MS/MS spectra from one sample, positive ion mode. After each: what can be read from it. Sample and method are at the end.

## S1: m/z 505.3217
81.070,201 = C6H9+
86.060,354 = C4H8NO+
93.071,173 = C7H9+
95.086,342 = C7H11+
98.060,266 = C5H8NO+
105.070,175 = C8H9+
107.087,267 = C8H11+
109.102,257 = C8H13+
115.087,999 = C5H11N2O+
119.087,316
121.101,265
133.101,343 = C10H13+
135.117,177 = C10H15+
145.101,288 = C11H13+
147.117,296 = C11H15+
157.101,167 = C12H13+
159.117,359 = C12H15+
161.133,265 = C12H17+
173.133,364 = C13H17+
175.148,214 = C13H19+
185.133,221 = C14H17+
187.148,332 = C14H19+
189.127,182 = C13H17O+
199.149,162 = C15H19+
227.144,279 = C16H19O+
233.153,178 = C15H21O2+
355.263,601
373.273,771
Best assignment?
Tentative composition C26H46N2NaO6+. Another ion of the same compound would help confirm this. Estimated probability 0.58. Elutes at 4.0 min.

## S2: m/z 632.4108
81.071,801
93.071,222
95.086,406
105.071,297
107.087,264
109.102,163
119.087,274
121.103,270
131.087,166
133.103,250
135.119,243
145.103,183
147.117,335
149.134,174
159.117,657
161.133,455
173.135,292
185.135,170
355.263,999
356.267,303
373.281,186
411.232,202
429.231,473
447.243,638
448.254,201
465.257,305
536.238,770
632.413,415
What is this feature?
By mass alone: 161.133 C12H17+, 159.117 C12H15+, 149.134 C11H17+, 147.117 C11H15+, 131.087 C10H11+, 109.102 C8H13+, 107.087 C8H11+, 105.071 C8H9+, 95.086 C7H11+, 93.071 C7H9+, 81.071 C6H9+. No formula scored well. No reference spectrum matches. Elutes at 4.0 min.

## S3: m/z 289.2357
55.055,239 = C4H7+
57.070,177 = C4H9+
67.055,280 = C5H7+
69.070,779 = C5H9+
81.070,763 = C6H9+
83.086,766 = C6H11+
93.070,999 = C7H9+ (loss of C9H24O4)
95.085,852 = C7H11+ (loss of C9H22O4)
97.101,904 = C7H13+ (loss of C9H20O4)
105.070,181 = C8H9+ (loss of C8H24O4)
107.086,321 = C8H11+ (loss of C8H22O4)
109.101,455 = C8H13+ (loss of C8H20O4)
111.117,401 = C8H15+ (loss of C8H18O4)
119.086,313 = C9H11+ (loss of C7H22O4)
121.101,649
123.117,287 = C9H15+ (loss of C7H18O4)
133.101,360 = C10H13+ (loss of C6H20O4)
135.117,579 = C10H15+ (loss of C6H18O4)
137.133,169 = C10H17+ (loss of C6H16O4)
139.112,185 = C9H15O+ (loss of C7H18O3)
147.117,395 = C11H15+ (loss of C5H18O4)
149.132,210 = C11H17+ (loss of C5H16O4)
153.127,163 = C10H17O+ (loss of C6H16O3)
161.132,332
175.148,167 = C13H19+ (loss of C3H14O4)
217.195,757 = C16H25+ (loss of H8O4)
235.205,562 = C16H27O+ (loss of 3 H2O)
253.216,380 = C16H29O2+ (loss of 2 H2O)
What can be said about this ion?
Ion C16H33O4+, likely [M+H]+ of C16H32O4; structure open. Class: Fatty Acyls. Estimated probability 1.00. Elutes at 4.0 min.
Chance of each structure for C16H32O4 [M+H]+: 10,16-dihydroxyhexadecanoic acid, O=C(O)CCCCCCCCC(O)CCCCCCO, p=0.13 | 9,16-dihydroxy-palmitic acid, O=C(O)CCCCCCCC(O)CCCCCCCO, p=0.05 | 11,16-dihydroxyhexadecanoic acid, O=C(O)CCCCCCCCCC(O)CCCCCO, p=0.03 | none of these, p=0.79

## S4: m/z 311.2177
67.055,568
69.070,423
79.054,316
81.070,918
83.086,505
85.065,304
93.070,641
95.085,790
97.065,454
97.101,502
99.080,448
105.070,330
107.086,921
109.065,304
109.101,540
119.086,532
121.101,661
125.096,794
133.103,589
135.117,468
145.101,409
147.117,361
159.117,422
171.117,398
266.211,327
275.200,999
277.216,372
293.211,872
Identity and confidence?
By mass alone: 147.117 C11H15+, 135.117 C10H15+, 119.086 C9H11+, 109.101 C8H13+, 107.086 C8H11+, 105.070 C8H9+, 97.101 C7H13+, 95.085 C7H11+, 93.070 C7H9+, 83.086 C6H11+, 81.070 C6H9+, 79.054 C6H7+, 69.070 C5H9+, 67.055 C5H7+. No formula scored well. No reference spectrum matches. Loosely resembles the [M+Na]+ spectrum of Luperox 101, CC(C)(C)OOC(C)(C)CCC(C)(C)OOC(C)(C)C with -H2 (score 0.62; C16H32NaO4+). Elutes at 4.0 min.

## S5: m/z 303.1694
69.070,38 = C5H9+
81.070,65 = C6H9+
83.086,38 = C6H11+
93.070,62 = C7H9+
95.086,70 = C7H11+
107.086,52 = C8H11+ (loss of C9H12N2O3)
109.101,56 = C8H13+ (loss of C9H10N2O3)
119.086,48 = C9H11+ (loss of C8H12N2O3)
121.101,58
124.076,99 = C7H10NO+ (loss of C10H13NO2)
133.102,44 = C10H13+ (loss of C7H10N2O3)
135.117,41 = C10H15+ (loss of C7H8N2O3)
137.047,37
147.117,45 = C11H15+ (loss of C6H8N2O3)
148.076,55 = C9H10NO+ (loss of C8H13NO2)
151.075,81 = C9H11O2+ (loss of C8H12N2O)
166.086,147 = C9H12NO2+ (loss of C8H11NO)
180.102,353 = C10H14NO2+ (loss of C7H9NO)
181.106,39
189.092,43 = C12H13O2+ (loss of C5H10N2O)
191.110,41
230.141,56
243.149,909 = C15H19N2O+ (loss of C2H4O2)
244.152,198
285.158,42 = C17H21N2O2+ (loss of H2O)
287.137,38
291.153,65
303.169,999 = precursor
What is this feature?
[M+H]+ of C17H22N2O3; a weak lead is CCC1=C(C)C(=O)NC1=Cc1[nH]c(C)c(CCC(=O)O)c1C or something close to it. Class: Tetrapyrroles and derivatives. Estimated probability 0.51. Elutes at 4.0 min.
Chance of each structure for C17H22N2O3 [M+H]+: CCC1=C(C)C(=O)NC1=Cc1[nH]c(C)c(CCC(=O)O)c1C, p=0.28 | CCC1=C(CC)C(=Cc2[nH]cc(CCC(=O)O)c2C)NC1=O, p=0.05 | CCC1=C(C)C(=O)NC1=Cc1cc(C)c(CCCC(=O)O)[nH]1, p=0.04 | none of these, p=0.63

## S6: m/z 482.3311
75.026,999 = C3H7S+
92.053,294 = C3H10NS+
107.085,70 = C8H11+
119.086,52 = C9H11+
121.101,50
126.022,61 = C2H8NO3S+
133.101,59 = C10H13+
135.117,54 = C10H15+
145.101,54 = C11H13+
147.117,69 = C11H15+
159.117,82 = C12H15+
161.132,65 = C12H17+
174.095,131 = C8H16NOS+
199.148,63 = C15H19+
211.148,51 = C16H19+
213.164,103 = C16H21+
225.164,60 = C17H21+
227.179,52 = C17H23+
231.174,66 = C16H23O+
243.174,49 = C17H23O+
319.241,79 = C24H31+ (loss of C3H17NO4S)
337.252,139 = C24H33O+ (loss of C3H15NO3S)
338.255,54
355.263,72 = C24H35O2+ (loss of C3H13NO2S)
428.298,240 = C27H42NOS+ (loss of 3 H2O)
429.301,92
446.309,351 = C27H44NO2S+ (loss of 2 H2O)
447.309,119
Annotation?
Tentatively CSCCNC(=O)CCC(C)C1CCC2C3C(O)C(O)C4CC(O)CCC4(C)C3CCC12C (C27H47NO4S, [M+H]+). Class: Steroids and steroid derivatives. Estimated probability 0.55. Elutes at 4.0 min.
Chance of each structure for C27H47NO4S [M+H]+: CSCCNC(=O)CCC(C)C1CCC2C3C(O)C(O)C4CC(O)CCC4(C)C3CCC12C, p=0.55 | CSCCNC(=O)CCC(C)C1CCC2C3C(O)CC4CC(O)CCC4(C)C3CC(O)C12C, p=0.17 | none of these, p=0.28

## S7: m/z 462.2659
75.027,144 = C3H7S+
81.070,166 = C6H9+
95.085,202 = C7H11+
105.070,151 = C8H9+
107.086,215 = C8H11+
109.101,135 = C8H13+
119.086,136 = C9H11+
121.103,130
126.022,999 = C2H8NO3S+
133.101,163 = C10H13+
135.117,125 = C10H15+
145.101,155 = C11H13+
147.119,143
159.117,234 = C12H15+
161.132,138 = C12H17+
185.133,127 = C14H17+
199.148,216 = C15H19+
201.164,127 = C15H21+
208.064,305 = C7H14NO4S+
209.133,296 = C16H17+
211.149,130 = C16H19+
213.164,200 = C16H21+
227.143,291 = C16H19O+
227.183,143 = C14H27S+
319.241,342 = C24H31+ (loss of C2H9NO4S)
337.252,673 = C24H33O+ (loss of C2H7NO3S)
338.255,172
462.267,640 = precursor
Best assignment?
Tentative composition C26H40NO4S+. Estimated probability 0.64. Elutes at 4.0 min.

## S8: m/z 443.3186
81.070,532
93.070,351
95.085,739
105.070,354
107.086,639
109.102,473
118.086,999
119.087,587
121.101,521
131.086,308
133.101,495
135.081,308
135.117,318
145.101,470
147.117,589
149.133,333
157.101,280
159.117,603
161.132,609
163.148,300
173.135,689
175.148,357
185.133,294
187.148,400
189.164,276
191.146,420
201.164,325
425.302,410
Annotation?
By mass alone: 163.148 C12H19+, 161.132 C12H17+, 159.117 C12H15+, 157.101 C12H13+, 149.133 C11H17+, 147.117 C11H15+, 145.101 C11H13+, 135.117 C10H15+, 133.101 C10H13+, 131.086 C10H11+, 118.086 C5H12NO2+, 109.102 C8H13+, 107.086 C8H11+, 105.070 C8H9+, 95.085 C7H11+, 93.070 C7H9+, 81.070 C6H9+. No formula scored well. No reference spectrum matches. Elutes at 4.0 min.

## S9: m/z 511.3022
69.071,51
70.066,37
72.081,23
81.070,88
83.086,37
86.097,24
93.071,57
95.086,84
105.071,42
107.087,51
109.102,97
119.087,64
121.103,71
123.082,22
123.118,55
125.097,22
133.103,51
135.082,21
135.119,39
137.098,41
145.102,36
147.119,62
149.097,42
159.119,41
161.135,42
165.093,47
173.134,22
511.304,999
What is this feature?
By mass alone: 149.097 C10H13O+, 145.102 C11H13+, 125.097 C8H13O+, 123.082 C8H11O+, 109.102 C8H13+, 107.087 C8H11+, 105.071 C8H9+, 95.086 C7H11+, 93.071 C7H9+, 86.097 C5H12N+, 83.086 C6H11+, 81.070 C6H9+, 72.081 C4H10N+, 70.066 C4H8N+, 69.071 C5H9+. Often a marker: 86.097 (leucine or isoleucine immonium), 70.066 (proline immonium); isomers are possible. No formula scored well. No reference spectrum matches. Elutes at 4.1 min.

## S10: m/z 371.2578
81.068,273
95.083,368
105.068,286
107.083,407
109.099,250
119.084,420
121.099,301
123.078,385
133.099,544
135.115,251
145.099,348
147.115,446
159.117,608 = C12H15+
161.132,364 = C12H17+
173.133,252 = C13H17+ (loss of C11H18O3)
185.133,223 = C14H17+ (loss of C10H18O3)
199.148,250 = C15H19+ (loss of C9H16O3)
211.148,278 = C16H19+ (loss of C8H16O3)
213.164,273 = C16H21+ (loss of C8H14O3)
225.164,328 = C17H21+ (loss of C7H14O3)
229.158,531 = C16H21O+ (loss of C8H14O2)
243.174,338 = C17H23O+ (loss of C7H12O2)
261.184,489 = C17H25O2+ (loss of C7H10O)
335.236,404 = C24H31O+ (loss of 2 H2O)
353.247,720 = C24H33O2+ (loss of H2O)
354.251,223
355.263,841
371.258,999 = precursor
Identity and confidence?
The ion is C24H35O3+. May be an in-source fragment. Estimated probability 1.00. Elutes at 4.1 min.

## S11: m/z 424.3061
81.070,129 = C6H9+
95.085,168 = C7H11+
105.071,81 = C8H9+
107.085,152 = C8H11+
109.101,99 = C8H13+
119.086,127 = C9H11+
121.101,131
133.101,134 = C10H13+
135.117,85 = C10H15+
145.101,138 = C11H13+
147.117,129 = C11H15+
157.103,86
159.117,169 = C12H15+
161.135,104
173.132,106 = C13H17+
199.148,83 = C15H19+
213.167,94
229.158,83 = C16H21O+ (loss of C8H21NO4)
335.236,202 = C24H31O+ (loss of H11NO4)
353.247,628 = C24H33O2+ (loss of H9NO3)
354.250,202
355.262,158
371.258,999 = C24H35O3+ (loss of 2 H2O + NH3)
372.261,299
373.272,109
389.269,281 = C24H37O4+ (loss of H2O + NH3)
390.271,98
407.292,139
Which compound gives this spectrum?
Likely 3-alpha-7-beta-12-keto, CC(CCC(=O)O)C1CCC2C3C(O)CC4CC(O)CCC4(C)C3CC(=O)C12C or a close isomer (C24H38O5, [M+NH4]+). Class: Steroids and steroid derivatives. Estimated probability 0.82. Elutes at 4.1 min.
Chance of each structure for C24H38O5 [M+NH4]+: 3-alpha-7-beta-12-keto, CC(CCC(=O)O)C1CCC2C3C(O)CC4CC(O)CCC4(C)C3CC(=O)C12C, p=0.45 | CC(CCC(=O)O)C1CCC2C3C(=O)C(O)C4CC(O)CCC4(C)C3CCC12C, p=0.05 | 3alpha,12beta-Dihydroxy-11-oxo-5beta-cholan-24-oic Acid, CC(CCC(=O)O)C1CCC2C3CCC4CC(O)CCC4(C)C3C(=O)C(O)C12C, p=0.04 | CC(CCC(=O)O)C1CCC2C3OC(=O)CC4CC(O)CCC4(C)C3CCC12C, p=0.03 | CC(CCC(=O)O)C1CC(=O)C2C3CCC4CC(O)CCC4(C)C3CC(O)C12C, p=0.03 | none of these, p=0.40

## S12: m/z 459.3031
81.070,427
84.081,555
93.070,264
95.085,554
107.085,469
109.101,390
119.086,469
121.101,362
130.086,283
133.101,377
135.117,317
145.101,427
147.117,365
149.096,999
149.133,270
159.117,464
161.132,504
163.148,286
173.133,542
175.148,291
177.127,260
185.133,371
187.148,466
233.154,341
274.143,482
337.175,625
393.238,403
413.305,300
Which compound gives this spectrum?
By mass alone: 173.133 C13H17+, 163.148 C12H19+, 161.132 C12H17+, 159.117 C12H15+, 149.133 C11H17+, 147.117 C11H15+, 145.101 C11H13+, 135.117 C10H15+, 133.101 C10H13+, 119.086 C9H11+, 109.101 C8H13+, 107.085 C8H11+, 95.085 C7H11+, 93.070 C7H9+, 84.081 C5H10N+, 81.070 C6H9+. Often a marker: 84.081 (lysine or pipecolate immonium); isomers are possible. No formula scored well. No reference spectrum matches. Elutes at 4.1 min.

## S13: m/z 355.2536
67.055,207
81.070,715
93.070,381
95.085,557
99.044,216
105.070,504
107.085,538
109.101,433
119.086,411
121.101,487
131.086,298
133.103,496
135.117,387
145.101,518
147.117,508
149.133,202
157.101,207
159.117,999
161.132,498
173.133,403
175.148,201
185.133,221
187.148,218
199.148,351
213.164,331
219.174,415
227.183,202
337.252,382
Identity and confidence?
By mass alone: 161.132 C12H17+, 149.133 C11H17+, 147.117 C11H15+, 145.101 C11H13+, 135.117 C10H15+, 131.086 C10H11+, 119.086 C9H11+, 109.101 C8H13+, 107.085 C8H11+, 105.070 C8H9+, 95.085 C7H11+, 93.070 C7H9+, 81.070 C6H9+, 67.055 C5H7+. No formula scored well. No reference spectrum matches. Elutes at 4.1 min.

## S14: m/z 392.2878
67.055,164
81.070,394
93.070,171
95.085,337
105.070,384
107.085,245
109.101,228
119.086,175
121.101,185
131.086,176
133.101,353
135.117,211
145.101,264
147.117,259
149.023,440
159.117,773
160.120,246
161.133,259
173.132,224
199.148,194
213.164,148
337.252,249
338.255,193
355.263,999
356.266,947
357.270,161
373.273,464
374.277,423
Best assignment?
Ion C24H39O4+, likely [M+H]+ of C24H38O4; structure open. Class: Steroids and steroid derivatives. What was isolated is the M+1 isotope of that ion. Estimated probability 0.76. Elutes at 4.1 min.

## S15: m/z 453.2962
81.070,263 = C6H9+
93.070,162 = C7H9+
95.085,403 = C7H11+
105.070,255 = C8H9+
107.086,297 = C8H11+
109.101,229 = C8H13+
119.086,395 = C9H11+
121.101,421
131.086,174 = C10H11+
133.101,310 = C10H13+
135.117,133 = C10H15+
145.101,404 = C11H13+
147.117,277 = C11H15+
149.133,166 = C11H17+
157.101,171 = C12H13+
159.117,412 = C12H15+
161.132,302 = C12H17+
171.117,162 = C13H15+
173.133,550 = C13H17+
175.148,602 = C13H19+
185.133,143 = C14H17+
187.148,999 = C14H19+
188.152,178
189.164,201 = C14H21+
191.143,219 = C13H19O+
199.148,227 = C15H19+
201.164,301 = C15H21+
453.298,358 = precursor
Identity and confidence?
Tentative composition C29H41O4+. Another ion of the same compound would help confirm this. Estimated probability 0.70. Elutes at 4.1 min.

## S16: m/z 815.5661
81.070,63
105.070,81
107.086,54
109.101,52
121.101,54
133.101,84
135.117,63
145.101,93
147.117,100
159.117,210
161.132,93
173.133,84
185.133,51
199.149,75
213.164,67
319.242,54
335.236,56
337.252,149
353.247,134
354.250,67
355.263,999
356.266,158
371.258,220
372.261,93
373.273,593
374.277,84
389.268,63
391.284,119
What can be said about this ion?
By mass alone: 173.133 C13H17+, 161.132 C12H17+, 159.117 C12H15+, 147.117 C11H15+, 145.101 C11H13+, 135.117 C10H15+, 133.101 C10H13+, 109.101 C8H13+, 107.086 C8H11+, 105.070 C8H9+, 81.070 C6H9+. No formula scored well. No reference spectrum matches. Elutes at 4.1 min.

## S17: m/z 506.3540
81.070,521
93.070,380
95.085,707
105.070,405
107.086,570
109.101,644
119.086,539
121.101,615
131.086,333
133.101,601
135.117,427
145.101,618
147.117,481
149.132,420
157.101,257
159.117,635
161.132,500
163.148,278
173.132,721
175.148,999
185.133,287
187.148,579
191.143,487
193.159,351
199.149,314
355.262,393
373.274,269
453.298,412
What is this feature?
Tentative composition C30H49O6+. What was isolated is the M+1 isotope of that ion. Estimated probability 0.83. Elutes at 4.2 min.

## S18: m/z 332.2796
67.055,366 = C5H7+
69.070,398 = C5H9+
81.070,758 = C6H9+
83.086,292 = C6H11+
93.070,360 = C7H9+
95.086,999 = C7H11+
105.070,362 = C8H9+
107.086,547 = C8H11+
109.101,590 = C8H13+
119.086,435 = C9H11+
121.101,966
123.117,469 = C9H15+
133.103,403
135.117,465 = C10H15+ (loss of C8H23NO4)
145.101,629 = C11H13+ (loss of C7H25NO4)
147.080,515 = C10H11O+ (loss of C8H27NO3)
147.117,392 = C11H15+ (loss of C7H23NO4)
149.098,250
149.134,275
159.117,389 = C12H15+ (loss of C6H23NO4)
185.135,226
230.158,333
269.193,446
279.231,559 = C18H31O2+ (loss of 2 H2O + NH3)
287.200,469
310.158,225
315.161,223
315.200,866
What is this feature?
Tentatively the lipid FA 18:1;O2 (C18H34O4, [M+NH4]+). Estimated probability 0.55. Elutes at 4.2 min.

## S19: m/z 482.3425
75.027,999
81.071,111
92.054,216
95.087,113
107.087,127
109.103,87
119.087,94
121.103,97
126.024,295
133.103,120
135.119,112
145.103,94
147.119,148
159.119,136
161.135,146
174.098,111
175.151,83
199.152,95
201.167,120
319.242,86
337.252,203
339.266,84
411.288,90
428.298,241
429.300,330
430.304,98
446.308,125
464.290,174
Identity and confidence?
By mass alone: 95.087 C7H11+, 81.071 C6H9+. No formula scored well. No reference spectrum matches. Elutes at 4.2 min.

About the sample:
Source: Mus musculus
Acquired on: Q-Exactive
Study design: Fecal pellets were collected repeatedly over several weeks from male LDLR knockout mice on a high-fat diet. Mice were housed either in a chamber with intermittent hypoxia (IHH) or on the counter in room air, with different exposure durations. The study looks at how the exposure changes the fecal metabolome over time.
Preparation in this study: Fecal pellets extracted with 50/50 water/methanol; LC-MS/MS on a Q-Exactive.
Treatment: intermittent hypoxia (IHH)
Cage: 9
Setting: In chamber
Dose: 4 weeks
Material: feces
Medium: high-fat diet
Time: collection 1
Genotype: LDLR knockout
Latitude and longitude as deposited: 32.84 N, 117.26 W
Extract: 50/50 water/methanol
Study: Mouse Fecal Metabolites
Keywords: Mouse, Fecal, Feces
